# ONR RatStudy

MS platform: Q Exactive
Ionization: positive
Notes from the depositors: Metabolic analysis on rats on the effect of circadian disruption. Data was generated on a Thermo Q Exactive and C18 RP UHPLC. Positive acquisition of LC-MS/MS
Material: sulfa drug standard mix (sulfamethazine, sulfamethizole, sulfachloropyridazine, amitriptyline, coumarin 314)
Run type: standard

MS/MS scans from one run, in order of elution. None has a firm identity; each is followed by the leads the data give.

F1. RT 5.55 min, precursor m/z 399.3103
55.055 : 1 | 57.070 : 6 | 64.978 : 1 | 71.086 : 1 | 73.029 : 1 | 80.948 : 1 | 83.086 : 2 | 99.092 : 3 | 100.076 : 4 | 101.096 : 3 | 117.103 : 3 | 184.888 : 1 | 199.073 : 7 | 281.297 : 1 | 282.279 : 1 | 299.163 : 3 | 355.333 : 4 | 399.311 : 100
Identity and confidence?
Ion formula probably C21H44NaO5+. Another ion of the same compound would help confirm this.

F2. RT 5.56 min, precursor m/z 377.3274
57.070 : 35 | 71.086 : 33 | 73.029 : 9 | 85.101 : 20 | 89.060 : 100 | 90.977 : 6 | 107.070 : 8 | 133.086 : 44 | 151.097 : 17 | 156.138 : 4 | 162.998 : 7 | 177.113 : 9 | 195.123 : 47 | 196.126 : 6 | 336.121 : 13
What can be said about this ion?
Ion C21H45O5+, likely [M+H]+ of C21H44O5; structure open. (p = 0.74).
Candidates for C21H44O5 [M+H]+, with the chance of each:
- 44% 2-[2-[2-(2-tridecoxyethoxy)ethoxy]ethoxy]ethanol, CCCCCCCCCCCCCOCCOCCOCCOCCO
- 56% something else

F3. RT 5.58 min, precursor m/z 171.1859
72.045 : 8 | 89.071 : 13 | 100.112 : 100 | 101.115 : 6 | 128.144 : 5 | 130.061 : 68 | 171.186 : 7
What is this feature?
Ion C10H23N2+, likely [M+H]+ of C10H22N2; structure open. (p = 0.87)

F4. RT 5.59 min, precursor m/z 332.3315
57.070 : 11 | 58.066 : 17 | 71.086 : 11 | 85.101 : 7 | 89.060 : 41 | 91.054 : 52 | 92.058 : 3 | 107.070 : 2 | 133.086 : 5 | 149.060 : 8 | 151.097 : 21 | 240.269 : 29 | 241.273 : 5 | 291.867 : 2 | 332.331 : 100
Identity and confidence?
Tentatively Benzyl-dimethyl-tetradecylammonium, CCCCCCCCCCCCCC[N+](C)(C)Cc1ccccc1 or a related isomer (C23H42N, [M]+). Class: Benzene and substituted derivatives. This scan alone may not settle the call. (p = 0.52).
Candidates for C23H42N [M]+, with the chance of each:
- 52% Benzyl-dimethyl-tetradecylammonium, CCCCCCCCCCCCCC[N+](C)(C)Cc1ccccc1
- 48% something else

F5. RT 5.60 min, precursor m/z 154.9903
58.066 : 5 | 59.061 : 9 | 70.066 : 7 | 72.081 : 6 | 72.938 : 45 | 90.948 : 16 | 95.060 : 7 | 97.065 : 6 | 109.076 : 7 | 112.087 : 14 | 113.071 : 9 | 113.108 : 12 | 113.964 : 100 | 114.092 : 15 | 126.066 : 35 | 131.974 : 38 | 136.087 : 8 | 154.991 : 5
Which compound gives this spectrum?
Probably not a sample metabolite as such: iron adduct ion, FeC4H7N2O+. (p = 0.93)

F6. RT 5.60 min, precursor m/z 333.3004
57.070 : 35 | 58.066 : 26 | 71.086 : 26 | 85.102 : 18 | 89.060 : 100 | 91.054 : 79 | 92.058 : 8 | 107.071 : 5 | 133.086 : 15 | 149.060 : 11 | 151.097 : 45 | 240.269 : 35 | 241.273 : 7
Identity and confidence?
Main product ions: 151.097 C6H15O4+, 91.054 C7H7+, 71.086 C5H11+, 57.070 C4H9+. Tentatively 2-[2-(2-tridecoxyethoxy)ethoxy]ethanol, CCCCCCCCCCCCCOCCOCCOCCO or a related isomer (C19H40O4, [M+H]+). Class: Organooxygen compounds. (p = 0.55).
Candidates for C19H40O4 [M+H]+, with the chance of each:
- 55% 2-[2-(2-tridecoxyethoxy)ethoxy]ethanol, CCCCCCCCCCCCCOCCOCCOCCO
- 6% 2-[2-[2-(11-methyldodecoxy)ethoxy]ethoxy]ethanol, CC(C)CCCCCCCCCCOCCOCCOCCO
- 39% something else

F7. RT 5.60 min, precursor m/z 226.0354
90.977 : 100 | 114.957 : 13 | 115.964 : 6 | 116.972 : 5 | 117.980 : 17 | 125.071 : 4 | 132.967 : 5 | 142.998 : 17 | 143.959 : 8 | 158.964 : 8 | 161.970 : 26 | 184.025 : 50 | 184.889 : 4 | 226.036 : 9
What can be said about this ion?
Reads as inorganic or metal-containing ion. (p = 0.80)

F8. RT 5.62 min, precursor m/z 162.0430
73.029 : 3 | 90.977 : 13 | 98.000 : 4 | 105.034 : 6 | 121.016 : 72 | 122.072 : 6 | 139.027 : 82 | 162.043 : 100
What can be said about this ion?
Probably not a sample metabolite as such: calcium adduct ion, CaC2H10N4O2+. (p = 0.67)
